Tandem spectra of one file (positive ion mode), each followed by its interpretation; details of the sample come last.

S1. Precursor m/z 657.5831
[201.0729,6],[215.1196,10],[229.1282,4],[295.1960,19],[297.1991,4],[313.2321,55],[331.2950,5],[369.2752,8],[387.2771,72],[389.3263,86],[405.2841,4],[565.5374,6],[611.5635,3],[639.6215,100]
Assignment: Composition C43H77O4+; not identified further. A better scan would help confirm this. Some main peaks are unassigned, so the spectrum may be mixed. Retention time: 64.1 min.

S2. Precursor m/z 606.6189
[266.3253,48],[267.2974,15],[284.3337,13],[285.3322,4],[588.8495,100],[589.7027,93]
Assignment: Composition C40H80NO2+; not identified further. A better scan would help confirm this. Some main peaks are unassigned, so the spectrum may be mixed. Retention time: 64.1 min.

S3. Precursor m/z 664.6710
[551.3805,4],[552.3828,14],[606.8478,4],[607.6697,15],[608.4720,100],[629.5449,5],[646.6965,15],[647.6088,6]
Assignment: Likely inorganic or metal-containing ion. A better scan would help confirm this. (p = 0.78). Retention time: 64.1 min.

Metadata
Source: Homo sapiens
Acquired on: LTQ Orbitrap Velos
Preparation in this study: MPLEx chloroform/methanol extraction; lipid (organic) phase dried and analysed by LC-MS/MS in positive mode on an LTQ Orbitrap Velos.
Method: lipidomics, positive mode
Time: 12 hours
Treatment: mock infection
Material: Calu-3 2B4 cells
Study: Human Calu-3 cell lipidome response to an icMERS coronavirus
